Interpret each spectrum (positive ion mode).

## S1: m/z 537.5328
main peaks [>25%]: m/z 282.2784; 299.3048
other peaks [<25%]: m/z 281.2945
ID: [M+H]+ of C34H68N2O2; probably N-[2-(hexadecanoylamino)ethyl]hexadecanamide, CCCCCCCCCCCCCCCC(=O)NCCNC(=O)CCCCCCCCCCCCCCC or a near isomer. Likely class: Fatty Acyls. Eluted at 58.1 min.
Peak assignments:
281.2945: C18H37N2+
282.2784: C18H36NO+
299.3048: C18H39N2O+
Candidates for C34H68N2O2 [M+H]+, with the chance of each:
N-[2-(hexadecanoylamino)ethyl]hexadecanamide, CCCCCCCCCCCCCCCC(=O)NCCNC(=O)CCCCCCCCCCCCCCC 73%
2-hexyl-N-[2-(2-hexyldecanoylamino)ethyl]decanamide, CCCCCCCCC(CCCCCC)C(=O)NCCNC(=O)C(CCCCCC)CCCCCCCC 4%
something else 23%

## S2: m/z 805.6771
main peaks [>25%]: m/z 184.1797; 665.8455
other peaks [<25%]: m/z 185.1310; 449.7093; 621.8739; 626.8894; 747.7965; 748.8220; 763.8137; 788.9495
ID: Best ion formula, uncertain: C45H94N2O7P+. A better scan would help confirm this. Some main peaks are unassigned, so the spectrum may be mixed. Eluted at 60.0 min.

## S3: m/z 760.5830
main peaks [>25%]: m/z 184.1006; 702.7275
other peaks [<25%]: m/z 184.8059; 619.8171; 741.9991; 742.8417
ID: Ion formula C42H83NO8P+; adduct and structure open. A better scan would help confirm this. Eluted at 58.4 min.

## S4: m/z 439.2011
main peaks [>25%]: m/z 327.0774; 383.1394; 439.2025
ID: Likely formula C26H31O4P ([M+H]+, ion C26H32O4P+). Eluted at 59.6 min.
Peak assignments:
327.0774: C18H16O4P+
383.1394: C22H24O4P+ loss of C4H8
439.2025: precursor
Candidates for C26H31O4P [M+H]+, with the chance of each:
bis(4-tert-butylphenyl) phenyl phosphate, CC(C)(C)c1ccc(OP(=O)(Oc2ccccc2)Oc2ccc(C(C)(C)C)cc2)cc1 30%
bis(2-tert-butylphenyl) phenyl phosphate, CC(C)(C)c1ccccc1OP(=O)(Oc1ccccc1)Oc1ccccc1C(C)(C)C 12%
(2,4-ditert-butylphenyl) diphenyl phosphate, CC(C)(C)c1ccc(OP(=O)(Oc2ccccc2)Oc2ccccc2)c(C(C)(C)C)c1 3%
something else 55%

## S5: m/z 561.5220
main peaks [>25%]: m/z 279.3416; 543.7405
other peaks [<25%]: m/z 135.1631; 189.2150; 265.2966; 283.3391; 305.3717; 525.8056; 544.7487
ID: Best ion formula, uncertain: C37H69O3+. A better scan would help confirm this. Some main peaks are unassigned, so the spectrum may be mixed. Eluted at 58.3 min.

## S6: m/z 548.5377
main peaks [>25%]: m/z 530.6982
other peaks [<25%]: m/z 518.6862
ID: Ion formula C36H70NO2+; adduct and structure open. A better scan would help confirm this. Some main peaks are unassigned, so the spectrum may be mixed. Eluted at 59.7 min.

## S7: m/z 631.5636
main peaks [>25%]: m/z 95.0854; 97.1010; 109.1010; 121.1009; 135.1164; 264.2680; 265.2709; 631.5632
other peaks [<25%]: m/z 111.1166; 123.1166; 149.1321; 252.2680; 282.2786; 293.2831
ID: Best ion formula, uncertain: C41H75O4+. A better scan would help confirm this. Eluted at 60.0 min.
Peak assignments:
95.0854: C7H11+
97.1010: C7H13+
109.1010: C8H13+
111.1166: C8H15+
121.1009: C9H13+
123.1166: C9H15+
135.1164: C10H15+
149.1321: C11H17+
293.2831: C20H37O+
631.5632: precursor

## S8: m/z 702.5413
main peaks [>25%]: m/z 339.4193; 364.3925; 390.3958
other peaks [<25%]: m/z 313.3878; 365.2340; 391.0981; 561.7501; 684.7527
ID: Ion formula C39H77NO7P+; adduct and structure open. A better scan would help confirm this. Eluted at 58.2 min.

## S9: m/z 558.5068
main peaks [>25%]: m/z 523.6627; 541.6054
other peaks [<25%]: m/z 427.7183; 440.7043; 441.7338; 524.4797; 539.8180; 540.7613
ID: Reads as inorganic or metal-containing ion. Eluted at 58.9 min.

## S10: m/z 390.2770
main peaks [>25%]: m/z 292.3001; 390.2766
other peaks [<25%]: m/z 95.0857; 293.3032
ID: Likely formula C20H40NO4P ([M+H]+, ion C20H41NO4P+). Eluted at 58.5 min.
Peak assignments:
292.3001: C20H38N+ loss of H3PO4
390.2766: precursor
Candidates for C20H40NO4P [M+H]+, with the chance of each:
CCCCCC=CCC=CCCCCCCCCNCCOP(=O)(O)O (in silico) 16%
something else 84%

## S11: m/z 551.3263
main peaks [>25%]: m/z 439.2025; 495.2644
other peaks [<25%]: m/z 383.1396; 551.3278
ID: Likely formula C34H47O4P ([M+H]+, ion C34H48O4P+). Eluted at 59.6 min.
Peak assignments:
383.1396: C22H24O4P+
439.2025: C26H32O4P+
495.2644: C30H40O4P+ loss of C4H8
551.3278: precursor
Candidates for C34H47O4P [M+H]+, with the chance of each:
bis(2,4-ditert-butylphenyl) phenyl phosphate, CC(C)(C)c1ccc(OP(=O)(Oc2ccccc2)Oc2ccc(C(C)(C)C)cc2C(C)(C)C)c(C(C)(C)C)c1 28%
CC(C)(C)c1ccc(OP(=O)(Oc2ccc(C(C)(C)C)cc2)Oc2ccc(C(C)(C)C)cc2C(C)(C)C)cc1 (in silico) 3%
something else 69%

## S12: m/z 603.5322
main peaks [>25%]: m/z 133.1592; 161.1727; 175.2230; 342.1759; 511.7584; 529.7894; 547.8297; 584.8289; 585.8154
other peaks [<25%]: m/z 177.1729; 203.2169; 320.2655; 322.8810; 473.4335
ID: Ion formula C39H71O4+; adduct and structure open. A better scan would help confirm this. Eluted at 57.9 min.

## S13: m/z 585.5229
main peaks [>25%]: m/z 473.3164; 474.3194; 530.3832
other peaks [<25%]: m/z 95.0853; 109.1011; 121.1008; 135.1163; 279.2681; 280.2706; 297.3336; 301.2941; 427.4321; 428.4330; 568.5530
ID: Small ions: 135.1163 C10H15+, 121.1008 C9H13+, 109.1011 C8H13+, 95.0853 C7H11+. No formula scored well. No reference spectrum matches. Eluted at 58.1 min.

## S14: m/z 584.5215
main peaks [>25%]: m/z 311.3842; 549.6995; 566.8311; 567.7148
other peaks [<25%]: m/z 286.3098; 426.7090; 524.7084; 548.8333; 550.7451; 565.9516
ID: Ion formula C35H70NO5+; adduct and structure open. A better scan would help confirm this. Some main peaks are unassigned, so the spectrum may be mixed. Eluted at 59.3 min.

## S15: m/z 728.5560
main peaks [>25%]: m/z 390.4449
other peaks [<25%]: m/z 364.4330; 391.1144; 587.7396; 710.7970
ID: Best ion formula, uncertain: C41H79NO7P+. Some main peaks are unassigned, so the spectrum may be mixed. Eluted at 58.8 min.

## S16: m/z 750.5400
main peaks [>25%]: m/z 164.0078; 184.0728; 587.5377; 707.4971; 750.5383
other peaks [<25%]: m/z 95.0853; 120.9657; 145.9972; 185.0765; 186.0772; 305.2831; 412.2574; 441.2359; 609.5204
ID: Best ion formula, uncertain: C41H78NNaO7P+. A better scan would help confirm this. Eluted at 58.8 min.
Peak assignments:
95.0853: C7H11+
145.9972: C2H6NNaO3P+
164.0078: C2H8NNaO4P+
305.2831: C21H37O+
412.2574: C20H40NNaO4P+
441.2359: C21H39NaO6P+
707.4971: C39H73NaO7P+ loss of C2H5N
750.5383: precursor

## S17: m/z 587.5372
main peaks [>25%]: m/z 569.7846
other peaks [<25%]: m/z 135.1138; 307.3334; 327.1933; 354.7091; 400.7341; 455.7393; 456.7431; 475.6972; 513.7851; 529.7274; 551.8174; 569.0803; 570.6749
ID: Reads as inorganic or metal-containing ion. Eluted at 59.1 min.

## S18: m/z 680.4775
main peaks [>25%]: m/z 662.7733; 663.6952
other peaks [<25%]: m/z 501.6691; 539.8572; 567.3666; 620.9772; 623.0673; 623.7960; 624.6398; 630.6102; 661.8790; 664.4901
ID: Best ion formula, uncertain: C42H67NO4P+. Another ion of the same compound would help confirm this. Some main peaks are unassigned, so the spectrum may be mixed. Eluted at 59.4 min.

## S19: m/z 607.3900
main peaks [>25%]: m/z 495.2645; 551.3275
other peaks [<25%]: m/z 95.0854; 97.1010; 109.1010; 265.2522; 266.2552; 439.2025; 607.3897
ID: Likely formula C38H55O4P ([M+H]+, ion C38H56O4P+). Eluted at 59.4 min.
Peak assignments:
95.0854: C7H11+
439.2025: C26H32O4P+
495.2645: C30H40O4P+
551.3275: C34H48O4P+ loss of C4H8
607.3897: precursor
Candidates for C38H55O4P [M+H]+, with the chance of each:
CC(C)(C)c1ccc(OP(=O)(Oc2ccc(C(C)(C)C)cc2C(C)(C)C)Oc2ccc(C(C)(C)C)cc2C(C)(C)C)cc1 (in silico) 15%
(2-tert-butylphenyl) bis(2,4-ditert-butylphenyl) phosphate, CC(C)(C)c1ccc(OP(=O)(Oc2ccccc2C(C)(C)C)Oc2ccc(C(C)(C)C)cc2C(C)(C)C)c(C(C)(C)C)c1 6%
something else 79%

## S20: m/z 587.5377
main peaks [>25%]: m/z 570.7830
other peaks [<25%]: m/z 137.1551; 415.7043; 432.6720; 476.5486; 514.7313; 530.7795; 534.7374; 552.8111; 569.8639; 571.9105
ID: Reads as inorganic or metal-containing ion. Eluted at 58.6 min.

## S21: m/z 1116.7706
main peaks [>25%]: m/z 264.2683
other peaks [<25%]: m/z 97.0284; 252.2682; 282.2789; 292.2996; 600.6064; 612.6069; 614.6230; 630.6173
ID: [M+H-H2O]+ of C60H111NO18; a weak lead is iGb3Cer d18:1/24:1, CCCCCCCCC=CCCCCCCCCCCCCCC(=O)NC(COC1OC(CO)C(OC2OC(CO)C(O)C(OC3OC(CO)C(O)C(O)C3O)C2O)C(O)C1O)C(O)C=CCCCCCCCCCCCCC or something close to it. Likely class: Sphingolipids. Eluted at 59.9 min.
Peak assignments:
252.2682: C17H34N+
264.2683: C18H34N+
282.2789: C18H36NO+
614.6230: C42H80NO+
630.6173: C42H80NO2+

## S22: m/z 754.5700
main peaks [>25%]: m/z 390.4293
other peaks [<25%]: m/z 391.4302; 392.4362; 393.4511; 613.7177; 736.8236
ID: Ion formula C43H81NO7P+; adduct and structure open. A better scan would help confirm this. Some main peaks are unassigned, so the spectrum may be mixed. Eluted at 59.1 min.

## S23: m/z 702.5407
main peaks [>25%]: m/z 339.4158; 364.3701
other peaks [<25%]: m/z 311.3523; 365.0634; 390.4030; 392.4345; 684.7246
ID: Probably PE 34:0, C39H78NO8P, as [M+H-H2O]+. A better scan would help confirm this. Eluted at 59.2 min.

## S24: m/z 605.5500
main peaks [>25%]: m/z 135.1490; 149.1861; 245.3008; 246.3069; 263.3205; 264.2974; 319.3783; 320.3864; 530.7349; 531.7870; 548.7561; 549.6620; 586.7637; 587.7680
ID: Ion formula C39H73O4+; adduct and structure open. A better scan would help confirm this. Eluted at 57.9 min.

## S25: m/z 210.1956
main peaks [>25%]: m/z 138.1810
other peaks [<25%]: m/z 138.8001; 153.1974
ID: Ion formula C12H24N3+; adduct and structure open. A better scan would help confirm this. Some main peaks are unassigned, so the spectrum may be mixed. Eluted at 58.9 min.

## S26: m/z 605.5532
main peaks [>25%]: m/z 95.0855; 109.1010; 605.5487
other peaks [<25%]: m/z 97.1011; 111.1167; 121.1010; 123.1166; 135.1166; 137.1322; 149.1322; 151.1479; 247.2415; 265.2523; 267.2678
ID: Small ions: 151.1479 C11H19+, 149.1322 C11H17+, 137.1322 C10H17+, 135.1166 C10H15+, 123.1166 C9H15+, 121.1010 C9H13+, 111.1167 C8H15+, 109.1010 C8H13+, 97.1011 C7H13+, 95.0855 C7H11+. No formula scored well. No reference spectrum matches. Eluted at 60.2 min.

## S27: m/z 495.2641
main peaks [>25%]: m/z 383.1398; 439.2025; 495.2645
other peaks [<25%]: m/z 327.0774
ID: Tentatively tris(4-tert-butylphenyl) phosphate, CC(C)(C)c1ccc(OP(=O)(Oc2ccc(C(C)(C)C)cc2)Oc2ccc(C(C)(C)C)cc2)cc1 (C30H39O4P, [M+H]+). Likely class: Organic phosphoric acids and derivatives. Eluted at 59.6 min.
Peak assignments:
327.0774: C18H16O4P+
383.1398: C22H24O4P+
439.2025: C26H32O4P+ loss of C4H8
495.2645: precursor
Candidates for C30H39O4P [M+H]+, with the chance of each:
tris(4-tert-butylphenyl) phosphate, CC(C)(C)c1ccc(OP(=O)(Oc2ccc(C(C)(C)C)cc2)Oc2ccc(C(C)(C)C)cc2)cc1 53%
Tris(tert-butylphenyl) phosphate, CC(C)(C)c1ccccc1OP(=O)(Oc1ccccc1C(C)(C)C)Oc1ccccc1C(C)(C)C 9%
tris[4-(2-methylpropyl)phenyl] phosphate, CC(C)Cc1ccc(OP(=O)(Oc2ccc(CC(C)C)cc2)Oc2ccc(CC(C)C)cc2)cc1 6%
something else 32%

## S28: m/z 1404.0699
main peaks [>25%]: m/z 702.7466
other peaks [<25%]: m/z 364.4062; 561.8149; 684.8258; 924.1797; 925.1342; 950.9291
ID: Ion formula C78H153N2O14P2+; adduct and structure open. Another ion of the same compound would help confirm this. Some main peaks are unassigned, so the spectrum may be mixed. Eluted at 58.3 min.

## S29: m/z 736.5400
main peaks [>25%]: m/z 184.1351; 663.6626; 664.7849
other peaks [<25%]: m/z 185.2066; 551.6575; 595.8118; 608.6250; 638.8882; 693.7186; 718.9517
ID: Best ion formula, uncertain: C51H71NNaO+. A better scan would help confirm this. Some main peaks are unassigned, so the spectrum may be mixed. Eluted at 59.8 min.

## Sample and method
Source: Homo sapiens
Acquired on: LTQ Orbitrap Velos
Treatment: icMERS-CoV infection
Time: 36 h
Material: primary human airway epithelial cells
Method: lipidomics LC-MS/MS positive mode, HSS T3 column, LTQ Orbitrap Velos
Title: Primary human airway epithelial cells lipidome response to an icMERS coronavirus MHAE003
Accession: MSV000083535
